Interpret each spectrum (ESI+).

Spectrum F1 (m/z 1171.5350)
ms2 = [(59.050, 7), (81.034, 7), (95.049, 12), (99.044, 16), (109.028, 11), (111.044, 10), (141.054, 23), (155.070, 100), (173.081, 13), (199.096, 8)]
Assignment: Fragments with one fitting formula: 155.070 C8H11O3+, 141.054 C7H9O3+, 111.044 C6H7O2+, 109.028 C6H5O2+, 99.044 C5H7O2+, 95.049 C6H7O+, 81.034 C5H5O+, 59.050 C3H7O+. Elutes at 5.0 min.

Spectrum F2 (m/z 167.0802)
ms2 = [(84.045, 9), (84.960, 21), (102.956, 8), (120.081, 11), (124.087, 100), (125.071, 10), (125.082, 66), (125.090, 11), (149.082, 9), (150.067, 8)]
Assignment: Fragments with one fitting formula: 125.082 C5H9N4+, 125.071 C6H9N2O+, 120.081 C8H10N+, 84.045 C4H6NO+. Elutes at 8.9 min.

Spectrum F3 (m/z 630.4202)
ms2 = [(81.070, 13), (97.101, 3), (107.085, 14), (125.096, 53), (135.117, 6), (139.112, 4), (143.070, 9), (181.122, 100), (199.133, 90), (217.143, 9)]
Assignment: Tentative composition C33H60NO10+. Estimated probability 0.55. Elutes at 6.6 min.
Fragment ions: 217.143 C11H21O4+ | 199.133 C11H19O3+ | 181.122 C11H17O2+ | 143.070 C7H11O3+ | 139.112 C9H15O+ | 135.117 C10H15+ | 125.096 C8H13O+ | 107.085 C8H11+ | 81.070 C6H9+

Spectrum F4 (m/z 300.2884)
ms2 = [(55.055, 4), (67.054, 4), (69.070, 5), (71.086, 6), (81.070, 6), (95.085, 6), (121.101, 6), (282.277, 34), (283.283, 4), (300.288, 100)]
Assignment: Ion formula C18H38NO2+; adduct and structure open. Elutes at 4.7 min.

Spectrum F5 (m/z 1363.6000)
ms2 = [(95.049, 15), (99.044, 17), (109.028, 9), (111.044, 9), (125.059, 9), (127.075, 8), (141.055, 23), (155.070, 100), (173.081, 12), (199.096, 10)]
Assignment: Fragments with one fitting formula: 173.081 C8H13O4+, 155.070 C8H11O3+, 141.055 C7H9O3+, 127.075 C7H11O2+, 125.059 C7H9O2+, 111.044 C6H7O2+, 109.028 C6H5O2+, 99.044 C5H7O2+, 95.049 C6H7O+. Elutes at 5.4 min.

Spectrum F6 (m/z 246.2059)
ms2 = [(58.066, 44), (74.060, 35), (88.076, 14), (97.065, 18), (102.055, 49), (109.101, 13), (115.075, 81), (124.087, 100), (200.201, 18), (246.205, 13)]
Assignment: Tentative composition C13H28NO3+. Estimated probability 0.81. Elutes at 4.4 min.
Fragment ions: 246.205 C13H28NO3+ precursor | 200.201 C12H26NO+ (loss of CH2O2) | 115.075 C6H11O2+ | 109.101 C8H13+ | 102.055 C4H8NO2+ | 97.065 C6H9O+ | 88.076 C4H10NO+ | 74.060 C3H8NO+ | 58.066 C3H8N+

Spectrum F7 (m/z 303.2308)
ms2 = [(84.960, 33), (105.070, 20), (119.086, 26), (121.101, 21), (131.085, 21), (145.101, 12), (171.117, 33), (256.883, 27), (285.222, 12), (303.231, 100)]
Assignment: Ion formula C20H31O2+; adduct and structure open. Estimated probability 0.99. Elutes at 6.7 min.
Fragment ions: 303.231 C20H31O2+ precursor | 285.222 C20H29O+ (loss of H2O) | 171.117 C13H15+ | 145.101 C11H13+ | 131.085 C10H11+ | 121.101 C9H13+ | 119.086 C9H11+ | 105.070 C8H9+

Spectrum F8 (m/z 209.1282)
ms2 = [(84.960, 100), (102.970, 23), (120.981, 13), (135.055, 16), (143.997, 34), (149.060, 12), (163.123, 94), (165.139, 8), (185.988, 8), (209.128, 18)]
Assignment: Precursor loses CH2O2 to 163.123. Fragments with one fitting formula: 165.139 C10H17N2+, 163.123 C10H15N2+. Elutes at 3.7 min.

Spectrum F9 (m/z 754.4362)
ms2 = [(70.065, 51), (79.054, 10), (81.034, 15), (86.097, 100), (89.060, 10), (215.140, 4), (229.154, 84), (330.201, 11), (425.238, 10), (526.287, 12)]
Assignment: Fragments with one fitting formula: 89.060 C4H9O2+, 86.097 C5H12N+, 81.034 C5H5O+, 79.054 C6H7+, 70.065 C4H8N+. Possible markers: 86.097 (leucine or isoleucine immonium), 70.065 (proline immonium). Elutes at 3.8 min.

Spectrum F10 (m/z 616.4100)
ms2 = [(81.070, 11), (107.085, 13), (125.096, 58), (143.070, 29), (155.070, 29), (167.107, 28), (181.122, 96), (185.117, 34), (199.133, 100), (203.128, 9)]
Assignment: Formula candidates: C38H54N3O4+ 0.27. Fragments with one fitting formula: 167.107 C10H15O2+, 155.070 C8H11O3+, 143.070 C7H11O3+, 125.096 C8H13O+, 107.085 C8H11+, 81.070 C6H9+. Elutes at 6.3 min.

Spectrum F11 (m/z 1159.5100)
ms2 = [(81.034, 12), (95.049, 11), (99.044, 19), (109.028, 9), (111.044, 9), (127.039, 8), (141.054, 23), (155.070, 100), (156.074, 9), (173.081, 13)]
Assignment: Fragments with one fitting formula: 173.081 C8H13O4+, 155.070 C8H11O3+, 141.054 C7H9O3+, 127.039 C6H7O3+, 111.044 C6H7O2+, 109.028 C6H5O2+, 99.044 C5H7O2+, 95.049 C6H7O+, 81.034 C5H5O+. Elutes at 4.9 min.

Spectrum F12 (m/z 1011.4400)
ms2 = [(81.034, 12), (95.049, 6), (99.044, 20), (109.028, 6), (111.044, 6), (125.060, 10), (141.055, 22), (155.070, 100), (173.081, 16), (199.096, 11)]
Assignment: Fragments with one fitting formula: 173.081 C8H13O4+, 155.070 C8H11O3+, 141.055 C7H9O3+, 125.060 C7H9O2+, 111.044 C6H7O2+, 109.028 C6H5O2+, 99.044 C5H7O2+, 81.034 C5H5O+. Elutes at 5.6 min.

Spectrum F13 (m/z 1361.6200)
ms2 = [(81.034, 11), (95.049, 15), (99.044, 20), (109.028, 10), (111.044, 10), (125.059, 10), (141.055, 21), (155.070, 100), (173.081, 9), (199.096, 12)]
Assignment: Fragments with one fitting formula: 173.081 C8H13O4+, 155.070 C8H11O3+, 141.055 C7H9O3+, 125.059 C7H9O2+, 111.044 C6H7O2+, 109.028 C6H5O2+, 99.044 C5H7O2+, 95.049 C6H7O+, 81.034 C5H5O+. Elutes at 5.6 min.

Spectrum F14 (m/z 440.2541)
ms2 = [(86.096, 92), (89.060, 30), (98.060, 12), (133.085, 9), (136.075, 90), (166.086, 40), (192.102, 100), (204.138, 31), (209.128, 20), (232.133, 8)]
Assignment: Tentative composition C25H34N3O4+. Estimated probability 0.55. Elutes at 3.6 min.
Fragment ions: 232.133 C14H18NO2+ | 209.128 C11H17N2O2+ | 204.138 C13H18NO+ | 192.102 C11H14NO2+ | 166.086 C9H12NO2+ | 136.075 C8H10NO+ | 98.060 C5H8NO+ | 86.096 C5H12N+

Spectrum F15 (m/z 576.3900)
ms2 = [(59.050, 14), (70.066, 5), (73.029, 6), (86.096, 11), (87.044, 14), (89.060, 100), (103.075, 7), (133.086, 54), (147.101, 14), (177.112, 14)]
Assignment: Formula candidates: C33H54NO7+ 0.27. Fragments with one fitting formula: 147.101 C7H15O3+, 133.086 C6H13O3+, 103.075 C5H11O2+, 89.060 C4H9O2+, 87.044 C4H7O2+, 86.096 C5H12N+, 73.029 C3H5O2+, 59.050 C3H7O+. Possible markers: 133.086 (polyethylene glycol unit), 89.060 (polyethylene glycol unit). Elutes at 3.7 min.

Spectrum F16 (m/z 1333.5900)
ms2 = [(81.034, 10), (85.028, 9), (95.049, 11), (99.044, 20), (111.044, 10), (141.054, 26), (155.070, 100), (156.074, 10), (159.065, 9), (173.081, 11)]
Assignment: Fragments with one fitting formula: 173.081 C8H13O4+, 155.070 C8H11O3+, 141.054 C7H9O3+, 111.044 C6H7O2+, 99.044 C5H7O2+, 95.049 C6H7O+, 85.028 C4H5O2+, 81.034 C5H5O+. Elutes at 5.1 min.

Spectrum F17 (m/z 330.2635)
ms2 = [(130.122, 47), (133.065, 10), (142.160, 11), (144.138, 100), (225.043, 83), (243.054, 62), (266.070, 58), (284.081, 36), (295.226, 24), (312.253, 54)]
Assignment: Tentative composition C18H36NO4+. Estimated probability 0.80. Elutes at 4.1 min.
Fragment ions: 312.253 C18H34NO3+ (loss of H2O) | 295.226 C18H31O3+ (loss of H2O + NH3) | 133.065 C9H9O+

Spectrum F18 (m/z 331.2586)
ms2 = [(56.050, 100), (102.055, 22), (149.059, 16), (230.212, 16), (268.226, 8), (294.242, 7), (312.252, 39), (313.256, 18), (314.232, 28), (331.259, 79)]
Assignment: Ion C17H35N2O4+, likely [M+H]+ of C17H34N2O4; structure open. Class: Carboxylic acids and derivatives. Estimated probability 0.89. Elutes at 3.9 min.
Fragment ions: 331.259 C17H35N2O4+ precursor | 314.232 C17H32NO4+ (loss of NH3) | 230.212 C13H28NO2+ | 149.059 C9H9O2+ | 102.055 C4H8NO2+ | 56.050 C3H6N+

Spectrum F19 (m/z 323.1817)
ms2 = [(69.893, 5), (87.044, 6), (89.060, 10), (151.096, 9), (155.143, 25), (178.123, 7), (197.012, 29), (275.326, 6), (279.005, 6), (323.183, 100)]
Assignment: Fragments with one fitting formula: 155.143 C10H19O+, 89.060 C4H9O2+, 87.044 C4H7O2+. Possible markers: 89.060 (polyethylene glycol unit). Elutes at 4.3 min.

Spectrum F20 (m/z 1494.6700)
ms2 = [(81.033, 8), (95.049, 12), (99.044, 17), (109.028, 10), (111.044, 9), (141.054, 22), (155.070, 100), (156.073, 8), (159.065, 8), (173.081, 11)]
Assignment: Fragments with one fitting formula: 155.070 C8H11O3+, 141.054 C7H9O3+, 111.044 C6H7O2+, 109.028 C6H5O2+, 99.044 C5H7O2+, 95.049 C6H7O+, 81.033 C5H5O+. Elutes at 5.1 min.

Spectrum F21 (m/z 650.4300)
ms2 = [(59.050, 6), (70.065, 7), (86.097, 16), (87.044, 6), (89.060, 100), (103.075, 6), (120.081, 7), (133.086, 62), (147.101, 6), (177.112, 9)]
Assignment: Ion C29H64NO14+, likely [M+NH4]+ of C29H60O14; structure open. Class: Organooxygen compounds. This scan alone may not settle the call. Estimated probability 0.84. Elutes at 3.6 min.
Fragment ions: 177.112 C8H17O4+ | 147.101 C7H15O3+ | 133.086 C6H13O3+ | 103.075 C5H11O2+ | 89.060 C4H9O2+ | 87.044 C4H7O2+ | 59.050 C3H7O+

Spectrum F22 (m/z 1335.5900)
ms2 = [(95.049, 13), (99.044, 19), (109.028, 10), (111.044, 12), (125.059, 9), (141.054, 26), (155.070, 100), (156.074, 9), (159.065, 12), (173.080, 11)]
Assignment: Fragments with one fitting formula: 155.070 C8H11O3+, 141.054 C7H9O3+, 125.059 C7H9O2+, 111.044 C6H7O2+, 109.028 C6H5O2+, 99.044 C5H7O2+, 95.049 C6H7O+. Elutes at 4.9 min.

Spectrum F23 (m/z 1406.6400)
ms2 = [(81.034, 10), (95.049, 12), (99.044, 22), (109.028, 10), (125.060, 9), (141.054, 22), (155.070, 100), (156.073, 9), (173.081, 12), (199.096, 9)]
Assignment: Fragments with one fitting formula: 155.070 C8H11O3+, 141.054 C7H9O3+, 125.060 C7H9O2+, 109.028 C6H5O2+, 99.044 C5H7O2+, 95.049 C6H7O+, 81.034 C5H5O+. Elutes at 5.2 min.

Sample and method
Sample origin: Homo sapiens
MS platform: Q Exactive
Preparation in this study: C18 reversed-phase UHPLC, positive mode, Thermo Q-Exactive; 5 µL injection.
Time: waking
Method: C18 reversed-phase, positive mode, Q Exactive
Study: SEED - - part 1 Jan 2018
Tags: SEED, Human
